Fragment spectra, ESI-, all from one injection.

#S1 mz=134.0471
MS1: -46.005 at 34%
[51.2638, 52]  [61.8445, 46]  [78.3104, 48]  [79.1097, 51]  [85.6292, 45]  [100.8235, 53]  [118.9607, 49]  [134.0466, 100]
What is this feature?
Ion formula probably C5H4N5-. A better scan would help confirm this. Some main peaks are unassigned, so the spectrum may be mixed. Retention time: 1205 s. Energy setting: 35.

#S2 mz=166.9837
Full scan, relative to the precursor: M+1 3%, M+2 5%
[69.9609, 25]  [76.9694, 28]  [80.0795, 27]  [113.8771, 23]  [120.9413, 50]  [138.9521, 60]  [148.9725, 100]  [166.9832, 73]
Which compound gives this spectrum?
Reads as inorganic or metal-containing ion. Confidence 0.80. Retention time: 1204 s. Energy setting: 35.

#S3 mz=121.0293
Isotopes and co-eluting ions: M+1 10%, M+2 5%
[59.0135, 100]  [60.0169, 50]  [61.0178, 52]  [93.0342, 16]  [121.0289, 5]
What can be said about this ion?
C7H5O2-; most likely C7H6O2 as [M-H]-. No structure assigned. Retention time: 1200 s. Energy setting: 35.

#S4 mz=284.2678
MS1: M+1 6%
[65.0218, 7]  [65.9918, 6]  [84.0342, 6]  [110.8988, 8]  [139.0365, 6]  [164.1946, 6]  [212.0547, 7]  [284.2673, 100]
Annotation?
Ion formula probably C18H35O2-. What was isolated is the M+1 isotope of that ion. Retention time: 1203 s. Energy setting: 35.

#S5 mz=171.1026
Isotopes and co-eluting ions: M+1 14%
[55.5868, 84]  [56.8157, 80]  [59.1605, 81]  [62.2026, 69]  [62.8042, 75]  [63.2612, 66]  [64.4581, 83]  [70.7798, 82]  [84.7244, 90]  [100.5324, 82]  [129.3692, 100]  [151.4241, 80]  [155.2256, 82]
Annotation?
Ion formula probably C9H15O3-. A better scan would help confirm this. Some main peaks are unassigned, so the spectrum may be mixed. Retention time: 1204 s. Energy setting: 35.

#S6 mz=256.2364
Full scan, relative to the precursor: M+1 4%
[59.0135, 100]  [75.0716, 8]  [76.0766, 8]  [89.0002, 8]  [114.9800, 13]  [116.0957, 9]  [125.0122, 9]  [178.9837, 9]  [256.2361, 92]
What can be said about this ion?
Composition C16H31O2-; not identified further. What was isolated is the M+1 isotope of that ion. Confidence 0.98. Retention time: 1207 s. Energy setting: 35.

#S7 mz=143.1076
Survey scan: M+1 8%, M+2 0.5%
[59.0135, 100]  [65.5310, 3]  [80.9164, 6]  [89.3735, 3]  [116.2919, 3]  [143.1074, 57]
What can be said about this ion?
C8H15O2-; most likely C8H16O2 as [M-H]-. No structure assigned. Confidence 0.85. Retention time: 1201 s. Energy setting: 35.
Annotated peaks: 59.0135 C2H3O2- (loss of C6H12); 143.1074 C8H15O2- precursor
Candidates for C8H16O2 [M-H]-, with the chance of each: octanoate, CCCCCCCC(=O)O 0.27; Hexyl acetate, CCCCCCOC(C)=O 0.06; other 0.67

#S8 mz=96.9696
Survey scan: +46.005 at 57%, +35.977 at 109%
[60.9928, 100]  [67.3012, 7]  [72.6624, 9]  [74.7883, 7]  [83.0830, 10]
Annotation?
CH2ClO3-; most likely CH3ClO3 as [M-H]-. No structure assigned. A better scan would help confirm this. Confidence 0.82. Retention time: 1199 s. Energy setting: 35.
Annotated peaks: 60.9928 CHO3- (loss of HCl)
Candidates, with the chance of each: chloromethanetriol, OC(O)(O)Cl as [M-H]- 0.29; Carbonic acid, O=C(O)O as [M+Cl]- 0.10; other 0.61

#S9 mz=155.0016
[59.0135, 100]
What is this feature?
Ion formula probably C3H7O5S-. The call may need more than this one scan. Confidence 0.84. Retention time: 1210 s. Energy setting: 35.
Annotated peaks: 59.0135 C2H3O2- (loss of CH4O3S)
Candidates for C3H8O5S [M-H]-, with the chance of each: LLQ, O=S(=O)(O)CC(O)CO 0.45; 2,2-dihydroxypropane-1-sulfonic acid, CC(O)(O)CS(=O)(=O)O 0.03; other 0.52

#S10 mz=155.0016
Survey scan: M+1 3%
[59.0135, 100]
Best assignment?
Ion formula probably C3H7O5S-. The call may need more than this one scan. Confidence 0.84. Retention time: 1204 s. Energy setting: 35.
Annotated peaks: 59.0135 C2H3O2- (loss of CH4O3S)
Candidates for C3H8O5S [M-H]-, with the chance of each: LLQ, O=S(=O)(O)CC(O)CO 0.45; 2,2-dihydroxypropane-1-sulfonic acid, CC(O)(O)CS(=O)(=O)O 0.03; other 0.52

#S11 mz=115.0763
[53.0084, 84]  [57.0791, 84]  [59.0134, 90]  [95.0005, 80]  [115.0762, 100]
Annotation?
C6H11O2-; most likely C6H12O2 as [M-H]-. No structure assigned. Some main peaks are unassigned, so the spectrum may be mixed. The spectrum may be mixed. Retention time: 1200 s. Energy setting: 35.

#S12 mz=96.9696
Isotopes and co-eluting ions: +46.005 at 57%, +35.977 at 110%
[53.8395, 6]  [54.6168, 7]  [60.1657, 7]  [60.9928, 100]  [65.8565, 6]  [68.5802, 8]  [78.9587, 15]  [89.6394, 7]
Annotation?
CH2ClO3-; most likely CH3ClO3 as [M-H]-. No structure assigned. A better scan would help confirm this. Confidence 0.82. Retention time: 1204 s. Energy setting: 35.
Annotated peaks: 60.9928 CHO3- (loss of HCl); 78.9587 CClO2- (loss of H2O)
Candidates, with the chance of each: chloromethanetriol, OC(O)(O)Cl as [M-H]- 0.29; Carbonic acid, O=C(O)O as [M+Cl]- 0.10; other 0.61

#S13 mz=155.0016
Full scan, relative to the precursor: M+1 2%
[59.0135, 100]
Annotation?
Ion formula probably C3H7O5S-. The call may need more than this one scan. Confidence 0.84. Retention time: 1199 s. Energy setting: 35.
Annotated peaks: 59.0135 C2H3O2- (loss of CH4O3S)
Candidates for C3H8O5S [M-H]-, with the chance of each: LLQ, O=S(=O)(O)CC(O)CO 0.45; 2,2-dihydroxypropane-1-sulfonic acid, CC(O)(O)CS(=O)(=O)O 0.03; other 0.52

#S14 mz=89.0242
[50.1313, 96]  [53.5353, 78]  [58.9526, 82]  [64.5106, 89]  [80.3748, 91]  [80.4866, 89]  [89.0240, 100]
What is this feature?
Ion formula probably C3H5O3-. May be an in-source fragment. Some main peaks are unassigned, so the spectrum may be mixed. Retention time: 1200 s. Energy setting: 35.

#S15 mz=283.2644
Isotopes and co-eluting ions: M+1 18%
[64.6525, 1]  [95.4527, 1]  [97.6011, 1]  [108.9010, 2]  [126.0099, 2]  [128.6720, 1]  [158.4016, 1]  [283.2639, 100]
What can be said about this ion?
Ion formula probably C18H35O2-. A better scan would help confirm this. Retention time: 1202 s. Energy setting: 35.

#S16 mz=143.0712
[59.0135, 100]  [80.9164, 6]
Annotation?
C7H11O3-; most likely C7H12O3 as [M-H]-. No structure assigned. A better scan would help confirm this. Confidence 0.80. The spectrum may be mixed. Retention time: 1204 s. Energy setting: 35.
Annotated peaks: 59.0135 C2H3O2- (loss of C5H8O)

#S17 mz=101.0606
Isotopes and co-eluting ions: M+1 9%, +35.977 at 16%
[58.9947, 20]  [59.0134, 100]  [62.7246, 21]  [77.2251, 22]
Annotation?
C5H9O2-; most likely C5H10O2 as [M-H]-. No structure assigned. A better scan would help confirm this. Confidence 0.72. Retention time: 1202 s. Energy setting: 35.
Annotated peaks: 59.0134 C2H3O2- (loss of C3H6)
Candidates for C5H10O2 [M-H]-, with the chance of each: Propyl acetate, CCCOC(C)=O 0.14; Isopropyl acetate, CC(=O)OC(C)C 0.07; Methyl butyrate, CCCC(=O)OC 0.04; Tetrahydrofurfuryl alcohol, OCC1CCCO1 0.04; other 0.71

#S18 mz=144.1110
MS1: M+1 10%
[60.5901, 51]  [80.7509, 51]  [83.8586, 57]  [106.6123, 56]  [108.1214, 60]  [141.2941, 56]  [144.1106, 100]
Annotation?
Ion formula probably C8H15O2-. What was isolated is the M+1 isotope of that ion. Retention time: 1207 s. Energy setting: 35.

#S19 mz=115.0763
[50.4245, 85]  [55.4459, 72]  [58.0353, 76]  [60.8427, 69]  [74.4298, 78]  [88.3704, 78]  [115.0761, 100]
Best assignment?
Ion formula probably C6H11O2-. A better scan would help confirm this. Some main peaks are unassigned, so the spectrum may be mixed. The spectrum may be mixed. Retention time: 1205 s. Energy setting: 35.

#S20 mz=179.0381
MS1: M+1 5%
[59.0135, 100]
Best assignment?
C6H11O4S-; most likely C6H12O4S as [M-H]-. No structure assigned. Confidence 0.86. Retention time: 1209 s. Energy setting: 35.
Annotated peaks: 59.0135 C2H3O2- (loss of C4H8O2S)

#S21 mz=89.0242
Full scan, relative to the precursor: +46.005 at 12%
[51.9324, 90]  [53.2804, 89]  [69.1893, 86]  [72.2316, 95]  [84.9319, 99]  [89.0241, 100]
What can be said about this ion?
Ion formula probably C3H5O3-. May be an in-source fragment. Some main peaks are unassigned, so the spectrum may be mixed. Retention time: 1205 s. Energy setting: 35.

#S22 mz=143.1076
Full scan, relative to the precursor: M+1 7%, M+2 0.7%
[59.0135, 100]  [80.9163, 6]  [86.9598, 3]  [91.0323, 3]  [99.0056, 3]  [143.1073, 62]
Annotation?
C8H15O2-; most likely C8H16O2 as [M-H]-. No structure assigned. Confidence 0.79. Retention time: 1206 s. Energy setting: 35.
Annotated peaks: 59.0135 C2H3O2- (loss of C6H12); 143.1073 C8H15O2- precursor
Candidates for C8H16O2 [M-H]-, with the chance of each: octanoate, CCCCCCCC(=O)O 0.33; Hexyl acetate, CCCCCCOC(C)=O 0.04; other 0.63

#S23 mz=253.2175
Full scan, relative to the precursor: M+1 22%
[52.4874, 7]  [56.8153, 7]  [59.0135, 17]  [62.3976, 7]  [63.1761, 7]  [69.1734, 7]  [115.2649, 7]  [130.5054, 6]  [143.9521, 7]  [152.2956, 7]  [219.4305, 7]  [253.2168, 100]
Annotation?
Composition C16H29O2-; not identified further. A better scan would help confirm this. Retention time: 1199 s. Energy setting: 35.

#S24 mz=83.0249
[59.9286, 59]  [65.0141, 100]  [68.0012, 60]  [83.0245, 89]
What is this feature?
Ion formula probably C3H3N2O-. Confidence 0.53. Retention time: 1200 s. Energy setting: 35.
Annotated peaks: 65.0141 C3HN2- (loss of H2O); 68.0012 C2N2O-•; 83.0245 C3H3N2O- precursor
Candidates for C3H4N2O [M-H]-, with the chance of each: N-cyanoacetamide, CC(=O)NC#N 0.08; 2-hydroxyiminopropanenitrile, CC(C#N)=NO 0.04; N=C1CC(=N)O1 (in silico) 0.04; other 0.84

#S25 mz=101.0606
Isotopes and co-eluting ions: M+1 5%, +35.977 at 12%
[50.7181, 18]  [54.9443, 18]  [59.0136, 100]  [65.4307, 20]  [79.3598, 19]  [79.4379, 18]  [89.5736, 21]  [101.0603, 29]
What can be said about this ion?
Composition C5H9O2-; not identified further. A better scan would help confirm this. Retention time: 1207 s. Energy setting: 35.

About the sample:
Sample origin: Vibrio cholerae
Acquired on: Thermo Fusion Orbitrap
Sample metadata: strain: N16961 background; material: bacterial cells; method: hilic neg; sample source: Bacterial origin; factor: mutanat
Title: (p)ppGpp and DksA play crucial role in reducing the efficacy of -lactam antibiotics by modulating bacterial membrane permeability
